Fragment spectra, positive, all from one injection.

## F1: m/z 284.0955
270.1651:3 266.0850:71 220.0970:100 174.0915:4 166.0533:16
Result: C13H18NO4S+; most likely C13H17NO4S as [M+H]+. No structure assigned. A better scan would help confirm this. (p = 0.72). Observed at 5.0 min.
Annotated peaks: 166.0533 C5H12NO3S+ (loss of C8H6O); 174.0915 C11H12NO+ (loss of C2H6O3S); 220.0970 C12H14NO3+ (loss of CH4OS)

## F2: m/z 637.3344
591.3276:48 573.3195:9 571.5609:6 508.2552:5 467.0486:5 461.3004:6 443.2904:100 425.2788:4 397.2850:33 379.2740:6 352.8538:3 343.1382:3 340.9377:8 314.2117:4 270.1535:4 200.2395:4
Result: Ranked ion formulas (unconfirmed): C32H49N2O11+, score 0.20. Mass differences fit CH2O2 to 591.3276. Observed at 5.2 min.

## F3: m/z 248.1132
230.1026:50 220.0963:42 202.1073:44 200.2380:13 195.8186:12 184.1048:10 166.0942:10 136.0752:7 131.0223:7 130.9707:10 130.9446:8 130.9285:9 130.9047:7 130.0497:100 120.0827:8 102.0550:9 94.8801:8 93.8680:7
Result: Best ion formula, uncertain: C10H18NO6+. Likely class: Carboxylic acids and derivatives. (p = 0.62). Observed at 5.3 min.
Annotated peaks: 102.0550 C4H8NO2+ (loss of C6H10O4); 130.0497 C5H8NO3+ (loss of C5H10O3); 136.0752 C8H10NO+ (loss of C2H8O5); 202.1073 C9H16NO4+ (loss of CH2O2); 230.1026 C10H16NO5+ (loss of H2O)
Candidates for C10H17NO6 [M+H]+, with the chance of each: 2-[(2-methylpropan-2-yl)oxycarbonylamino]pentanedioic acid, CC(C)(C)OC(=O)NC(CCC(=O)O)C(=O)O: 0.26; none of these: 0.74

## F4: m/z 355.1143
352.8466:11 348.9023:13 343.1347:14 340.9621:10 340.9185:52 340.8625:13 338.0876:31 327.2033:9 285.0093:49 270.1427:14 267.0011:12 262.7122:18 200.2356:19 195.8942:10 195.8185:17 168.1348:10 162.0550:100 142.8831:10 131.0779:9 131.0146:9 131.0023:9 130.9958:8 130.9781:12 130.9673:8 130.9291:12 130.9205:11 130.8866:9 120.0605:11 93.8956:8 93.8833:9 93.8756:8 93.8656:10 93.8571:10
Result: Best ion formula, uncertain: C15H19N2O8+. A better scan would help confirm this. Some main peaks are unassigned, so the spectrum may be mixed. Observed at 5.4 min.

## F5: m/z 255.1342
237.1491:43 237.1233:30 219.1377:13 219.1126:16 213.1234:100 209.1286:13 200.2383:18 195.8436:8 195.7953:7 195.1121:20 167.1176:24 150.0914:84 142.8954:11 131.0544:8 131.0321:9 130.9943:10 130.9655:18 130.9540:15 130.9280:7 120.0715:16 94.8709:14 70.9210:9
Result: Best ion formula, uncertain: C12H19N2O4+. This ion alone may not settle the call. (p = 0.84). Observed at 5.5 min.
Annotated peaks: 150.0914 C9H12NO+ (loss of C3H7NO3); 167.1176 C9H15N2O+ (loss of C3H4O3); 195.1121 C10H15N2O2+ (loss of C2H4O2); 209.1286 C11H17N2O2+ (loss of CH2O2); 213.1234 C10H17N2O3+ (loss of C2H2O); 219.1126 C12H15N2O2+ (loss of 2 H2O); 237.1233 C12H17N2O3+ (loss of H2O)

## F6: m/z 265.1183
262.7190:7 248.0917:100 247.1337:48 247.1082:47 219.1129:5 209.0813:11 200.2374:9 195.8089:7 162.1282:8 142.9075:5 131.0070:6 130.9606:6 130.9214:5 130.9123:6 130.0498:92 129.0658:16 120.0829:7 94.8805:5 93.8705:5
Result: C13H17N2O4+; most likely C13H16N2O4 as [M+H]+. No structure assigned. A better scan would help confirm this. (p = 0.79). Observed at 5.7 min.
Annotated peaks: 129.0658 C5H9N2O2+ (loss of C8H8O2); 130.0498 C5H8NO3+ (loss of C8H9NO); 162.1282 C11H16N+ (loss of C2HNO4); 209.0813 C11H13O4+ (loss of C2H4N2); 219.1129 C12H15N2O2+ (loss of CH2O2); 248.0917 C13H14NO4+ (loss of NH3)
Candidates for C13H16N2O4 [M+H]+, with the chance of each: Phenylacetylglutamine, NC(=O)CCC(NC(=O)Cc1ccccc1)C(=O)O: 0.13; none of these: 0.87

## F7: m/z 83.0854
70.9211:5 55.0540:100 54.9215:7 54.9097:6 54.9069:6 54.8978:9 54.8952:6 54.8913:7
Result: Composition C6H11+; not identified further. A better scan would help confirm this. (p = 0.91). Observed at 5.8 min.
Annotated peaks: 55.0540 C4H7+ (loss of C2H4)

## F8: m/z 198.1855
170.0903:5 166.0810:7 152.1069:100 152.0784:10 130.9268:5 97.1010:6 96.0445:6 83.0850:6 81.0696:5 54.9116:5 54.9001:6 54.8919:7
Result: Not annotated. Observed at 5.9 min.

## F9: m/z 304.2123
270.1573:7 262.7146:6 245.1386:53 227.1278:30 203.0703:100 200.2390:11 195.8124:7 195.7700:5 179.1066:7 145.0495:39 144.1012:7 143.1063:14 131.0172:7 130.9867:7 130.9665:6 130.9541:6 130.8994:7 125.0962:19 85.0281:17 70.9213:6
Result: Best ion formula, uncertain: C15H30NO5+. A better scan would help confirm this. (p = 0.88). Observed at 5.9 min.
Annotated peaks: 85.0281 C4H5O2+; 125.0962 C8H13O+ (loss of C7H17NO4); 143.1063 C8H15O2+ (loss of C7H15NO3); 144.1012 C7H14NO2+ (loss of C8H16O3); 145.0495 C6H9O4+ (loss of C9H21NO); 227.1278 C12H19O4+ (loss of C3H11NO); 245.1386 C12H21O5+ (loss of C3H9N)

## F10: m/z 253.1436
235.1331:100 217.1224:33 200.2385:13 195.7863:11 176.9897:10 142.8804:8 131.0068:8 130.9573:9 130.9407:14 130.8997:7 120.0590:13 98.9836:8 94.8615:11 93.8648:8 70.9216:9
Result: C14H21O4+; most likely C14H20O4 as [M+H]+. No structure assigned. A better scan would help confirm this. (p = 0.81). Observed at 5.9 min.
Annotated peaks: 217.1224 C14H17O2+ (loss of 2 H2O); 235.1331 C14H19O3+ (loss of H2O)

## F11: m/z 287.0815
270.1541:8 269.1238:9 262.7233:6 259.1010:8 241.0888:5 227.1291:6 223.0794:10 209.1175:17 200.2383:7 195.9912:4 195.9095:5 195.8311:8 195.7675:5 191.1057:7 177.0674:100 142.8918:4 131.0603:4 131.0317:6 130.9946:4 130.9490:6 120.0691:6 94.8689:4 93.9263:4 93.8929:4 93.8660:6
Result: Best ion formula, uncertain: C9H21O6P2+. A better scan would help confirm this. (p = 0.56). Observed at 6.0 min.
Annotated peaks: 177.0674 C7H14O3P+ (loss of C2H7O3P)
Candidates for C9H20O6P2 [M+H]+, with the chance of each: CCC1(COP(C)(=O)OC)COP(C)(=O)OC1: 0.21; none of these: 0.79

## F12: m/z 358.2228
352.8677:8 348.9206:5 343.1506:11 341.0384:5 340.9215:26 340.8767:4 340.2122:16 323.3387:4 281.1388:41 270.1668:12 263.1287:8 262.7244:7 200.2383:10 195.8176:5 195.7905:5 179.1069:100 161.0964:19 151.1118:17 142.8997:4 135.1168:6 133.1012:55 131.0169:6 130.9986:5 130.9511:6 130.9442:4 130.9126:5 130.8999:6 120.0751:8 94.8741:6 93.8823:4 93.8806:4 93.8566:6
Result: C18H32NO6+; most likely C18H28O6 as [M+NH4]+. No structure assigned. (p = 0.71). Observed at 6.2 min.
Annotated peaks: 133.1012 C10H13+; 135.1168 C10H15+; 151.1118 C10H15O+; 161.0964 C11H13O+ (loss of C7H19NO5); 179.1069 C11H15O2+ (loss of C7H17NO4); 340.2122 C18H30NO5+ (loss of H2O)

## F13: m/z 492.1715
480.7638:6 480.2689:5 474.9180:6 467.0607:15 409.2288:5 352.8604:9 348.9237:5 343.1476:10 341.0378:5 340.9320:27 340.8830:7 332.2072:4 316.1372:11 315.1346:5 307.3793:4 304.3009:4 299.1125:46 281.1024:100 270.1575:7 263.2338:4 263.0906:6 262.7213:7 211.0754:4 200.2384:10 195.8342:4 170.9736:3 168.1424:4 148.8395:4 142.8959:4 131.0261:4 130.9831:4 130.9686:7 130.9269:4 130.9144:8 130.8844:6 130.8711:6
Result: Ranked ion formulas (unconfirmed): C20H30NO13+, score 0.17. Observed at 6.2 min.

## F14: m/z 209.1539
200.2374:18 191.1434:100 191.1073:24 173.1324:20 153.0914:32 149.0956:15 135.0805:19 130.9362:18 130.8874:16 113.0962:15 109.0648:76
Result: Best ion formula, uncertain: C13H21O2+. (p = 0.89). Observed at 6.4 min.
Annotated peaks: 109.0648 C7H9O+ (loss of C6H12O); 113.0962 C7H13O+ (loss of C6H8O); 135.0805 C9H11O+ (loss of C4H10O); 149.0956 C10H13O+ (loss of C3H8O); 153.0914 C9H13O2+ (loss of C4H8); 173.1324 C13H17+ (loss of 2 H2O); 191.1434 C13H19O+ (loss of H2O)

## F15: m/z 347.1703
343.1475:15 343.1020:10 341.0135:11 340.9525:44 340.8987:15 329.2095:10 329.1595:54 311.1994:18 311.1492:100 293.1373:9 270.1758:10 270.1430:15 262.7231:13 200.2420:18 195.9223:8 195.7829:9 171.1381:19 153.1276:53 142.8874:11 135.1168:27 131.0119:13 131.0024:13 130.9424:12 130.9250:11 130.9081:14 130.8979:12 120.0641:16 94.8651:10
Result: Best ion formula, uncertain: C16H27O8+. A better scan would help confirm this. (p = 0.75). Observed at 6.5 min.
Annotated peaks: 135.1168 C10H15+; 153.1276 C10H17O+ (loss of C6H10O7); 171.1381 C10H19O2+ (loss of C6H8O6); 293.1373 C16H21O5+ (loss of 3 H2O); 311.1492 C16H23O6+ (loss of 2 H2O); 329.1595 C16H25O7+ (loss of H2O)

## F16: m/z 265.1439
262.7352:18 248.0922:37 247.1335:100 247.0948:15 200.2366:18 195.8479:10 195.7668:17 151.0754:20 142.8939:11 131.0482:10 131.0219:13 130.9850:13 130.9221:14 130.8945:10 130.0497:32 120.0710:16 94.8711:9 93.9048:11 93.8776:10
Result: Best ion formula, uncertain: C15H21O4+. Some main peaks are unassigned, so the spectrum may be mixed. Observed at 6.7 min.

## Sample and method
Organism: Homo sapiens
MS platform: LTQ Orbitrap
Treatment: bilberry (Vaccinium myrtillus) supplement
Material: urine
Method: positive ionization, DDA, LTQ Orbitrap
Time: 360 min
Study: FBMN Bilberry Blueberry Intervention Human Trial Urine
Keywords: Metabolomics, Clinical trial, Human Urine, High Resolution LC-MS
